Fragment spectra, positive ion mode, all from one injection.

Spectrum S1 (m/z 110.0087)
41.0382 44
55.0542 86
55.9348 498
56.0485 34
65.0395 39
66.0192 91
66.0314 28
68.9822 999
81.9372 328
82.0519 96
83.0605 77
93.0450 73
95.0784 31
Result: Likely inorganic or metal-containing ion. Estimated probability 0.80.

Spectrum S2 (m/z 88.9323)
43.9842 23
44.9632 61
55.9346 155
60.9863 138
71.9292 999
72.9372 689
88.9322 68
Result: Likely inorganic or metal-containing ion. Estimated probability 0.80.

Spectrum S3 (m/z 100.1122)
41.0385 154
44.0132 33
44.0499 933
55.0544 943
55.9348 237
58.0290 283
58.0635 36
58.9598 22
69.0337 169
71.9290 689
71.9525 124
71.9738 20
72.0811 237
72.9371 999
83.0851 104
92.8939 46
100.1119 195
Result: Likely formula C6H13N ([M+H]+, ion C6H14N+).

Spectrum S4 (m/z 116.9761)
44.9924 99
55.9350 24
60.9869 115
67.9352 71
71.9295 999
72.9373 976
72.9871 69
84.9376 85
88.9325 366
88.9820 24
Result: Likely inorganic or metal-containing ion. Estimated probability 0.80.

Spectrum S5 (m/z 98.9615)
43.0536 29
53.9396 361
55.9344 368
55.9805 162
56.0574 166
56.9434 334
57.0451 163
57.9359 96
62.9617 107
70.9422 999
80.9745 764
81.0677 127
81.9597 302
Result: Likely inorganic or metal-containing ion. Estimated probability 0.80.

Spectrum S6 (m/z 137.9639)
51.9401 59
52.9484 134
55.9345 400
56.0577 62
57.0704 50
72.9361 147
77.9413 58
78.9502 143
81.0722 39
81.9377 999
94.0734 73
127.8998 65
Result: Likely inorganic or metal-containing ion. Estimated probability 0.80.

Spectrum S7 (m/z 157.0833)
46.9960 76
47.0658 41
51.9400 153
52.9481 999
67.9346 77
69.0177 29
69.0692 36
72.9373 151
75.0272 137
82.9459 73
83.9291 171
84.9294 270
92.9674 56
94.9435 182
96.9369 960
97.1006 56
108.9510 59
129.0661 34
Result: Likely inorganic or metal-containing ion. Estimated probability 0.80.

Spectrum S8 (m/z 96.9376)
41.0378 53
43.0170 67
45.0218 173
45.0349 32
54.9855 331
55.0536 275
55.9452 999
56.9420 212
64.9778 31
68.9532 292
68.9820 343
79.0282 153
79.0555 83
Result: Likely inorganic or metal-containing ion. Estimated probability 0.80.

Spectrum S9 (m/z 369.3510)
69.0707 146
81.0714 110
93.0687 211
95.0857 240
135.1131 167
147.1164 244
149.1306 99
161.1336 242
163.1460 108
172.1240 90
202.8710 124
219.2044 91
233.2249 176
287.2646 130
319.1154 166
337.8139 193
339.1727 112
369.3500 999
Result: Composition C27H45+; not identified further.

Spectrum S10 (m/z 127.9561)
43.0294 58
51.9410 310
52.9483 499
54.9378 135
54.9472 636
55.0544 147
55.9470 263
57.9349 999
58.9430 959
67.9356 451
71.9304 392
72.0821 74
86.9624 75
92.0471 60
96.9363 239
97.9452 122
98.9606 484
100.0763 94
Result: Likely inorganic or metal-containing ion. Estimated probability 0.80.

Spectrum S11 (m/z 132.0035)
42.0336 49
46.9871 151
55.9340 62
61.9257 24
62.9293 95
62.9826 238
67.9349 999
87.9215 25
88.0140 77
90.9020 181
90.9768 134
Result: Likely inorganic or metal-containing ion. Estimated probability 0.80.

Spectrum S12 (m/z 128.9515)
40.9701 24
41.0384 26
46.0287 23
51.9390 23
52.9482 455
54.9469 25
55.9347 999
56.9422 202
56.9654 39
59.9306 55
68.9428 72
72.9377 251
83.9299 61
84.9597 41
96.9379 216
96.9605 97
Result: Likely inorganic or metal-containing ion. Estimated probability 0.80.

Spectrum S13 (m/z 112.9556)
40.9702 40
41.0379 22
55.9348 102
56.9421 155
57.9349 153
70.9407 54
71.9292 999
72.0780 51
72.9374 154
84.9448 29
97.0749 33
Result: Likely inorganic or metal-containing ion. Estimated probability 0.80.

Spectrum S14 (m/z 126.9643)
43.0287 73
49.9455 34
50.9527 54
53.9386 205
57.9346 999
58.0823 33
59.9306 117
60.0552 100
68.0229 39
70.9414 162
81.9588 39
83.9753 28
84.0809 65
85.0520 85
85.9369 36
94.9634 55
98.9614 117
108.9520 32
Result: Likely inorganic or metal-containing ion. Estimated probability 0.80.

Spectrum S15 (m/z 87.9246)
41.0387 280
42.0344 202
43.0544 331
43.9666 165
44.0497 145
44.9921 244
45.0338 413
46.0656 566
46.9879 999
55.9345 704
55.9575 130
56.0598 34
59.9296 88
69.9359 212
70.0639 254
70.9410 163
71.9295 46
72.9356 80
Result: Likely inorganic or metal-containing ion. Estimated probability 0.80.

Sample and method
Species: Homo sapiens
MS platform: 6545 Q-TOF LC/MS
Data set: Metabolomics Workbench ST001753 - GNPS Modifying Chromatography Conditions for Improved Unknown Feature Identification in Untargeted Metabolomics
Tags: GNPS
